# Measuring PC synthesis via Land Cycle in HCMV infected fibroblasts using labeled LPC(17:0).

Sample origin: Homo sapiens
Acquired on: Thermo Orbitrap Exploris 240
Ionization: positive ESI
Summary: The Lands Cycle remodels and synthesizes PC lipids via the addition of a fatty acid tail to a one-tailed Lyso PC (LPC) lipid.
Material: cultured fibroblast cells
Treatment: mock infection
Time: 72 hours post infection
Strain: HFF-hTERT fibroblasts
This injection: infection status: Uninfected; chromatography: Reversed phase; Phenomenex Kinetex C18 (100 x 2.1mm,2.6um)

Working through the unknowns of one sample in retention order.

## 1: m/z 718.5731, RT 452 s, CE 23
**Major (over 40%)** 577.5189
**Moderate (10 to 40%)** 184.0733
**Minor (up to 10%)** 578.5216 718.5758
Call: Likely formula C40H80NO7P ([M+H]+, ion C40H81NO7P+). This scan alone may not settle the call. Estimated probability 0.90. The spectrum may be mixed.
Peaks:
  184.0733 C5H15NO4P+
  577.5189 C37H69O4+
  718.5758 precursor

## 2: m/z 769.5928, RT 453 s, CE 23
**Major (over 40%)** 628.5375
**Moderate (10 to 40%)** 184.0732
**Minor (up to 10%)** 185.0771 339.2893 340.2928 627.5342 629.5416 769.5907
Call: Composition C44H83NO7P+; not identified further. What was isolated is the M+1 isotope of that ion. The spectrum may be mixed.

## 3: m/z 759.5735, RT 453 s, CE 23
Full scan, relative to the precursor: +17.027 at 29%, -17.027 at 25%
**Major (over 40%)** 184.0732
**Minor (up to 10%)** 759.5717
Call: A weak lead: PC 34:2, C42H80NO8P, [M+H]+. What was isolated is the M+1 isotope of that ion. Estimated probability 0.50.

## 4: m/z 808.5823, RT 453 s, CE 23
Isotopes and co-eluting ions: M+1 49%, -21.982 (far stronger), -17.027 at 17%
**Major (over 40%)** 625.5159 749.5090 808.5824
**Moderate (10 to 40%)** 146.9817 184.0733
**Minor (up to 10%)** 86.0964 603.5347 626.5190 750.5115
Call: Composition C44H84NNaO8P+; not identified further. Class: Glycerophospholipids. Estimated probability 0.95.
Peaks:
  86.0964 C5H12N+
  146.9817 C2H5NaO4P+
  603.5347 C39H71O4+
  749.5090 C41H75NaO8P+
  808.5824 precursor

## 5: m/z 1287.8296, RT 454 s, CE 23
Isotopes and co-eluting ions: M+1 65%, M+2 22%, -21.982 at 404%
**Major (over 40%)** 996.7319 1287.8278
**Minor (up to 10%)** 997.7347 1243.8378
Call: [M+Na]+ of C65H120N2O21; a weak lead is GM3 d20:1/22:0, CCCCCCCCCCCCCCCC=CC(O)C(COC1OC(CO)C(OC2OC(CO)C(O)C(OC3(C(=O)O)CC(O)C(NC(C)=O)C(C(O)C(O)CO)O3)C2O)C(O)C1O)NC(=O)CCCCCCCCCCCCCCCCCCCCC or something close to it. Class: Sphingolipids. Estimated probability 0.51.
Chance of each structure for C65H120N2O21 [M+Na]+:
  GM3 d18:1/24:0, CCCCCCCCCCCCCC=CC(O)C(COC1OC(CO)C(OC2OC(CO)C(O)C(OC3(C(=O)O)CC(O)C(NC(C)=O)C(C(O)C(O)CO)O3)C2O)C(O)C1O)NC(=O)CCCCCCCCCCCCCCCCCCCCCCC: 14%
  CCCCCCCCCCCCCCCCCCCCCC=CC(O)C(COC1OC(CO)C(OC2OC(CO)C(O)C(OC3(C(=O)O)CC(O)C(NC(C)=O)C(C(O)C(O)CO)O3)C2O)C(O)C1O)NC(=O)CCCCCCCCCCCCCCC: 5%
  CCCCCCCCCCCCCCCCCCCC=CC(O)C(COC1OC(CO)C(OC2OC(CO)C(O)C(OC3(C(=O)O)CC(O)C(NC(C)=O)C(C(O)C(O)CO)O3)C2O)C(O)C1O)NC(=O)CCCCCCCCCCCCCCCCC: 4%
  GM3 d20:1/22:0, CCCCCCCCCCCCCCCC=CC(O)C(COC1OC(CO)C(OC2OC(CO)C(O)C(OC3(C(=O)O)CC(O)C(NC(C)=O)C(C(O)C(O)CO)O3)C2O)C(O)C1O)NC(=O)CCCCCCCCCCCCCCCCCCCCC: 3%
  something else: 74%

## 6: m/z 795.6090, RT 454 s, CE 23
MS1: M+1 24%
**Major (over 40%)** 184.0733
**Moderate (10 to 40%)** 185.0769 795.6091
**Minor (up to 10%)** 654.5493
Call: Probably PC O-38:5, C46H84NO7P, as [M+H]+. What was isolated is the M+1 isotope of that ion. Estimated probability 0.90.

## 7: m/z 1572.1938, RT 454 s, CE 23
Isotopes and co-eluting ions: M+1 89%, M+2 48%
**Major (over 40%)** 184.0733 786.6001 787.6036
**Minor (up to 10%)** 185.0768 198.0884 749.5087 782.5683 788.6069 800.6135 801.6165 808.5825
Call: Composition C88H169N2O16P2+; not identified further. Another ion of the same compound would help confirm this. Much of the strong signal is not assigned to this ion.

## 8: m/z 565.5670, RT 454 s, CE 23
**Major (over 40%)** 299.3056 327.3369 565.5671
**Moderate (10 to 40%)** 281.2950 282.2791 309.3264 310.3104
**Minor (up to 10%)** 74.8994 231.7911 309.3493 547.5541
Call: [M+H]+ of C36H72N2O2; probably N-[2-(hexadecanoylamino)ethyl]octadecanamide, CCCCCCCCCCCCCCCCCC(=O)NCCNC(=O)CCCCCCCCCCCCCCC or a near isomer. Estimated probability 0.71.
Peaks:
  281.2950 C18H37N2+
  282.2791 C18H36NO+
  299.3056 C18H39N2O+
  309.3264 C20H41N2+
  310.3104 C20H40NO+
  327.3369 C20H43N2O+
  565.5671 precursor
Chance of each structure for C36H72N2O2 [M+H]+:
  N-[2-(hexadecanoylamino)ethyl]octadecanamide, CCCCCCCCCCCCCCCCCC(=O)NCCNC(=O)CCCCCCCCCCCCCCC: 71%
  something else: 29%

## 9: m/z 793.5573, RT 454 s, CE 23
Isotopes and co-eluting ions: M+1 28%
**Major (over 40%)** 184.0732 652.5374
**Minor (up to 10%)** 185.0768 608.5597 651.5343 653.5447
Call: Composition C45H79NO8P+; not identified further. What was isolated is the M+1 isotope of that ion.

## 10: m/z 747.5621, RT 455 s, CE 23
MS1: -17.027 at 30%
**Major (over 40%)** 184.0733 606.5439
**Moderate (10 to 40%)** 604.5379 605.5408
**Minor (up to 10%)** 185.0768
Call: Best ion formula, uncertain: C40H80N2O8P+. Another ion of the same compound would help confirm this. Estimated probability 0.59.
Peaks:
  184.0733 C5H15NO4P+
  606.5439 C38H72NO4+

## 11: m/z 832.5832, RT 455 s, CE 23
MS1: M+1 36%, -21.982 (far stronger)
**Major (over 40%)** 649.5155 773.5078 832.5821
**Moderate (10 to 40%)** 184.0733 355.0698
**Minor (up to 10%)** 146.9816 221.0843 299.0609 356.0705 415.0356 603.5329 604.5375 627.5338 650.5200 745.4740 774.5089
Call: Likely formula C46H84NO8P ([M+Na]+, ion C46H84NNaO8P+). Class: Glycerophospholipids. Estimated probability 0.78.
Peaks:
  146.9816 C2H5NaO4P+
  773.5078 C43H75NaO8P+
  832.5821 precursor

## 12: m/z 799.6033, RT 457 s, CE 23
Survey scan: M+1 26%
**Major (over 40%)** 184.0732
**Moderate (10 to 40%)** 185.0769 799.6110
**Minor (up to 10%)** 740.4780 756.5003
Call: Best ion formula, uncertain: C45H85NO8P+.

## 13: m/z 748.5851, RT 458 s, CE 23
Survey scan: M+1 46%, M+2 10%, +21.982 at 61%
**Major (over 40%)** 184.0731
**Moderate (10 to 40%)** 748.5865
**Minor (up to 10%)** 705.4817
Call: Probably PC 33:0, C41H82NO8P, as [M+H]+. Estimated probability 0.84.
Peaks:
  184.0731 C5H15NO4P+
  748.5865 precursor

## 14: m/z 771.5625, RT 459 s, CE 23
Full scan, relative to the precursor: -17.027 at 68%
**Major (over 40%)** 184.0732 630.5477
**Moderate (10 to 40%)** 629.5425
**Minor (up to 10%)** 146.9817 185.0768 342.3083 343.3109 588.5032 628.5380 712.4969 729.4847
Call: Best ion formula, uncertain: C42H80N2O8P+. Estimated probability 0.79.
Peaks:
  184.0732 C5H15NO4P+

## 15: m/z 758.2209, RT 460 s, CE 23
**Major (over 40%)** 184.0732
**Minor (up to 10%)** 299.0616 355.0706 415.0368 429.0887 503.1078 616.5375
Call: Reads as siloxane background ion. This scan alone may not settle the call. Estimated probability 0.93. The spectrum may be mixed.

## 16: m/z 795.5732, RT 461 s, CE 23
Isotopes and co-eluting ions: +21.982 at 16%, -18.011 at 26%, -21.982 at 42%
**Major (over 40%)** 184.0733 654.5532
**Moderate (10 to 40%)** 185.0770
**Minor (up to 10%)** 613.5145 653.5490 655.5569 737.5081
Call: Best ion formula, uncertain: C45H81NO8P+. What was isolated is the M+1 isotope of that ion.

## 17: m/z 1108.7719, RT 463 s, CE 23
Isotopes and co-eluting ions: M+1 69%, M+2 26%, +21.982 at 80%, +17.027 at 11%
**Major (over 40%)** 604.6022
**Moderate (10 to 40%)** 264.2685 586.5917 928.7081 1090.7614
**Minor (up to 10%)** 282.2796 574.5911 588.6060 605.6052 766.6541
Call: Composition C58H110NO18+; not identified further. Much of the strong signal is not assigned to this ion.

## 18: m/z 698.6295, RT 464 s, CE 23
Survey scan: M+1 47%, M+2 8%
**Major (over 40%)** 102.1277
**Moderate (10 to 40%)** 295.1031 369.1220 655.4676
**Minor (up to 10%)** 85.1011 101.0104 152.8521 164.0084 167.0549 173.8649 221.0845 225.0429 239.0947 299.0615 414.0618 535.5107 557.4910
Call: Best ion formula, uncertain: C42H84NO6+. This scan alone may not settle the call. Estimated probability 0.72.
Peaks:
  85.1011 C6H13+
  102.1277 C6H16N+
  167.0549 C5H11O6+

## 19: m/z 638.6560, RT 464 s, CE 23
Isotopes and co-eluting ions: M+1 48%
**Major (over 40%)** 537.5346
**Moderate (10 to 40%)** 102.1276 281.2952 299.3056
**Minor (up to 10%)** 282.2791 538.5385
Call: Tentative formulas, best first: C40H84N3O2+ 0.58. Under C40H84N3O2+: assigned ions: 537.5346 C34H69N2O2+, 299.3056 C18H39N2O+, 282.2791 C18H36NO+, 281.2952 C18H37N2+, 102.1276 C6H16N+.

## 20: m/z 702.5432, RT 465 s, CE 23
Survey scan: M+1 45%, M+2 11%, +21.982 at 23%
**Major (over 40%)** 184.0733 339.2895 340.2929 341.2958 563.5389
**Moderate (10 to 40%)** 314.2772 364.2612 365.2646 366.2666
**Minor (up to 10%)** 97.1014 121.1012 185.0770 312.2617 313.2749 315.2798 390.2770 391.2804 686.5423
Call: Composition C39H77NO7P+; not identified further. Class: Glycerophospholipids. Estimated probability 0.94.
Peaks:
  184.0733 C5H15NO4P+
  339.2895 C21H39O3+
  364.2612 C18H39NO4P+
  563.5389 C37H71O3+

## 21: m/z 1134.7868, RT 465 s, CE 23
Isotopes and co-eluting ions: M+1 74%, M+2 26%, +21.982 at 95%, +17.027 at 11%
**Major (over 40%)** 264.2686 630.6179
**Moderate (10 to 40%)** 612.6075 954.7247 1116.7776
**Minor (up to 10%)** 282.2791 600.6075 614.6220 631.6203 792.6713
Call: Likely formula C60H111NO18 ([M+H]+, ion C60H112NO18+). Class: Sphingolipids. Estimated probability 0.95.
Peaks:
  264.2686 C18H34N+
  630.6179 C42H80NO2+
  792.6713 C48H90NO7+
  954.7247 C54H100NO12+
  1116.7776 C60H110NO17+
Chance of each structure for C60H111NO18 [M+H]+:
  CCCCCCCCC=CCCCCCCCCCCCCCC(=O)NC(COC1OC(CO)C(OC2OC(CO)C(OC3OC(CO)C(O)C(O)C3O)C(O)C2O)C(O)C1O)C(O)C=CCCCCCCCCCCCCC: 30%
  iGb3Cer d18:1/24:1, CCCCCCCCC=CCCCCCCCCCCCCCC(=O)NC(COC1OC(CO)C(OC2OC(CO)C(O)C(OC3OC(CO)C(O)C(O)C3O)C2O)C(O)C1O)C(O)C=CCCCCCCCCCCCCC: 12%
  something else: 58%

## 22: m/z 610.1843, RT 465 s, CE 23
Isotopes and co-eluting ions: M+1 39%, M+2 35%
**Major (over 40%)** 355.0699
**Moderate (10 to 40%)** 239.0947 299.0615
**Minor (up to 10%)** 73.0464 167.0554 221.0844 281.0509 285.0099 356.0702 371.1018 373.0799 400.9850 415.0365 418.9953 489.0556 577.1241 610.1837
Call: Reads as siloxane background ion. Estimated probability 0.95.
